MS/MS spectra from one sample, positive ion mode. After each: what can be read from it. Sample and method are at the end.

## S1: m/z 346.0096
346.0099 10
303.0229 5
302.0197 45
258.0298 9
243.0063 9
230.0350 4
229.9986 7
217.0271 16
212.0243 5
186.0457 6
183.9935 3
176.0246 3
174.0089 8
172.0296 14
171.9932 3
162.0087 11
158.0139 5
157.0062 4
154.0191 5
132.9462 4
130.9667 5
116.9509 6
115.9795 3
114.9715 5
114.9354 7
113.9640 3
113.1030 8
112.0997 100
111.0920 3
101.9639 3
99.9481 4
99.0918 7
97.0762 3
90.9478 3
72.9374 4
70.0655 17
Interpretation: Losses from the precursor: CO2 to 302.0197. Small ions: 99.0918 C5H11N2+, 70.0655 C4H8N+. RT 67 s.

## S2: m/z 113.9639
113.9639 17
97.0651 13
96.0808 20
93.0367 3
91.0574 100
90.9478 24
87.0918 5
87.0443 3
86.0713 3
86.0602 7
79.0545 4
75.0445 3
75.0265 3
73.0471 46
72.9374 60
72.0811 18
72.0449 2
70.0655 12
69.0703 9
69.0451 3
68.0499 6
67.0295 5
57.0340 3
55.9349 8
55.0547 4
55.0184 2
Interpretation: No annotation. RT 67 s.

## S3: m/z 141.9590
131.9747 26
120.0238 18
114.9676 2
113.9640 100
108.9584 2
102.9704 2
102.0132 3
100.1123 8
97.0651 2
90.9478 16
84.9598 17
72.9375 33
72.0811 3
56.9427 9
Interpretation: Reads as inorganic or metal-containing ion. Confidence 0.80. RT 68 s.

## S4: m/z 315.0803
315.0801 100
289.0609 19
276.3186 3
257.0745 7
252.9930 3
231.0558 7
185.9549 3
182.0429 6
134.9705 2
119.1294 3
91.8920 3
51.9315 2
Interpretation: The ion is C10H16N2NaO8+. This scan alone may not settle the call. RT 71 s.

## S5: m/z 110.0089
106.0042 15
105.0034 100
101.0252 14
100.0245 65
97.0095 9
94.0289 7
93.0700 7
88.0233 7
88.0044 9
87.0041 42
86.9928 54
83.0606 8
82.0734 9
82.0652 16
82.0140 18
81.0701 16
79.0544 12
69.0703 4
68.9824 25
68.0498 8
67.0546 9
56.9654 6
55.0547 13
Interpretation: Likely magnesium adduct ion: MgC3H4NO2+. Confidence 0.96. RT 72 s.

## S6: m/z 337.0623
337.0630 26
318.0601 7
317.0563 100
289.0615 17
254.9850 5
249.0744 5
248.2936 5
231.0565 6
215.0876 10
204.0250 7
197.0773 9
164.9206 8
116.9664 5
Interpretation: Losses from the precursor: HF to 317.0563. Ranked ion formulas (unconfirmed): C16H12F3N2OS+ (score 0.08, explains 63%). RT 73 s.

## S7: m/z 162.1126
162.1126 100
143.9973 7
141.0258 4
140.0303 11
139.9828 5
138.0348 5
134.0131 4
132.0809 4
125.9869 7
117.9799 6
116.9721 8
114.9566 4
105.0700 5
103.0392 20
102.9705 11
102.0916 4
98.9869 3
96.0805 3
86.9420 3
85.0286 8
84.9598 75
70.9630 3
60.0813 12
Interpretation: The ion is C7H16NO3+. RT 73 s.

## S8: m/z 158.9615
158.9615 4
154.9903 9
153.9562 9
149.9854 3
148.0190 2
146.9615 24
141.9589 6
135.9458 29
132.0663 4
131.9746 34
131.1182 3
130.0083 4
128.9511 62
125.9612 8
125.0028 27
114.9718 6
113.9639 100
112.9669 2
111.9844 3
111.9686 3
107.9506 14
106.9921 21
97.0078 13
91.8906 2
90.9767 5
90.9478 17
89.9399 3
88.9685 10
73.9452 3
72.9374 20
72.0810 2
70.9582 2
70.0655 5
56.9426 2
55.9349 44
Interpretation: Reads as inorganic or metal-containing ion. Confidence 0.80. RT 74 s.

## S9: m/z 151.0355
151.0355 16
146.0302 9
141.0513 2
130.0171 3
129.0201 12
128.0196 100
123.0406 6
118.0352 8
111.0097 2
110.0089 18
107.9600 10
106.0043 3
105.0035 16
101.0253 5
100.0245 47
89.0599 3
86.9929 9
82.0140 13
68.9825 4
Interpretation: Likely magnesium adduct ion: MgC5H7N2O2+. Confidence 0.79. RT 76 s.

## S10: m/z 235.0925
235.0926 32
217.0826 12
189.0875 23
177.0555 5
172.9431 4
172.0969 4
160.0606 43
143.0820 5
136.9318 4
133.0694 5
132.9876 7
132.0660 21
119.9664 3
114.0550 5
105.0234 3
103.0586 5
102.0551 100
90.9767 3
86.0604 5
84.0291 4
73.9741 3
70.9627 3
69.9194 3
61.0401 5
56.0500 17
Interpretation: [M+H]+ of C8H14N2O6; best candidate, uncertain: Ethylenediaminetriacetic acid, O=C(O)CNCCN(CC(=O)O)CC(=O)O. Likely class: Carboxylic acids and derivatives. Confidence 0.69. RT 77 s.
Candidates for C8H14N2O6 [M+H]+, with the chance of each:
0.69 Ethylenediaminetriacetic acid, O=C(O)CNCCN(CC(=O)O)CC(=O)O
0.31 other
Fragment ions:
56.0500 = C3H6N+
86.0604 = C4H8NO+
102.0551 = C4H8NO2+
114.0550 = C5H8NO2+
132.0660 = C5H10NO3+
132.9876 = C2HN2O5+
143.0820 = C6H11N2O2+ loss of C2H4O4
160.0606 = C6H10NO4+ loss of C2H5NO2
189.0875 = C7H13N2O4+ loss of CH2O2
217.0826 = C8H13N2O5+ loss of H2O
235.0926 = precursor

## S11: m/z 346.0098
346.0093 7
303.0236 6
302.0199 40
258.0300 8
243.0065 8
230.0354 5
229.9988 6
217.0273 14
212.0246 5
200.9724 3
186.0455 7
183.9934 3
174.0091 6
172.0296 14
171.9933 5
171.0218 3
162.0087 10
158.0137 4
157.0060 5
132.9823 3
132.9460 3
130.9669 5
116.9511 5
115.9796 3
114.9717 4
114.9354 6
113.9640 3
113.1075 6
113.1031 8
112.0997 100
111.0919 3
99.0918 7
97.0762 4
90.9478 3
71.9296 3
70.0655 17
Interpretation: Losses from the precursor: CO2 to 302.0199. Small ions: 113.1075 C6H13N2+, 99.0918 C5H11N2+, 70.0655 C4H8N+. RT 77 s.

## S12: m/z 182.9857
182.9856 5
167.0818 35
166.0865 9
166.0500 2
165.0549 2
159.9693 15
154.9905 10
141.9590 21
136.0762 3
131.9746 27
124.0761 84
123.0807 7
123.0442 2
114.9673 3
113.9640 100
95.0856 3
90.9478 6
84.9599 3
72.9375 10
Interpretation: Reads as inorganic or metal-containing ion. Confidence 0.80. RT 78 s.

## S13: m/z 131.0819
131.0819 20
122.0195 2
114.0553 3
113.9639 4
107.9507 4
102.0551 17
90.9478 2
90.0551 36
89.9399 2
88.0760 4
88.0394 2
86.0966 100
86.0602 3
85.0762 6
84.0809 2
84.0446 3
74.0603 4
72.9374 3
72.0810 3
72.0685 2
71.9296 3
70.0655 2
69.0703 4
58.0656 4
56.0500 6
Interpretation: The ion is C5H11N2O2+. Some main peaks are unassigned, so the spectrum may be mixed. RT 79 s.

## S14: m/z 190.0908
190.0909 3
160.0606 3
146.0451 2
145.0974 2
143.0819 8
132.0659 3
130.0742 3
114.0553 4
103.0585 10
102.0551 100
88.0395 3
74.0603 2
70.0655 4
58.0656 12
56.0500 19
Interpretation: [M+H]+ of C7H12N2O4; best candidate, uncertain: 2-[3-(carboxymethyl)imidazolidin-1-yl]acetic acid, O=C(O)CN1CCN(CC(=O)O)C1. The selected precursor is its M+1 isotope peak. Confidence 0.58. RT 82 s.

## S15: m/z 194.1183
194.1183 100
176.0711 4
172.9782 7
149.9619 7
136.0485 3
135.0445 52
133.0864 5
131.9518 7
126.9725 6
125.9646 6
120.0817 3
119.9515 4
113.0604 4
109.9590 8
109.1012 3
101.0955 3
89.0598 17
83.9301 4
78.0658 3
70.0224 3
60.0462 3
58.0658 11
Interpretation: Ion formula probably C11H16NO2+. Confidence 0.66. RT 83 s.
Candidates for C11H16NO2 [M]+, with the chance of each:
0.47 (3-carboxyphenyl)methyl-trimethylazanium, C[N+](C)(C)Cc1cccc(C(=O)O)c1
0.05 (4-carboxyphenyl)methyl-trimethylazanium, C[N+](C)(C)Cc1ccc(C(=O)O)cc1
0.48 other
Fragment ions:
58.0658 = C3H8N+
101.0955 = C6H13O+ loss of C5H3NO
109.1012 = C8H13+ loss of C3H3NO2
113.0604 = C6H9O2+ loss of C5H7N
120.0817 = C8H10N+ loss of C3H6O2
135.0445 = C8H7O2+ loss of C3H9N
194.1183 = precursor

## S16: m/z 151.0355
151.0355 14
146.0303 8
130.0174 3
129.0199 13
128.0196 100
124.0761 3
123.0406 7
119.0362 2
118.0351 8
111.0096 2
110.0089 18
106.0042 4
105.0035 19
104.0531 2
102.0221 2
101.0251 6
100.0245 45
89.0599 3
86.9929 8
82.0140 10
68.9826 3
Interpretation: Likely magnesium adduct ion: MgC5H7N2O2+. Confidence 0.79. RT 86 s.

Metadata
Organism or sample type: Rattus norvegicus
Instrument: Q Exactive
Sample metadata: sex: male
Study: Nicotine Feeding Response Metabolomics
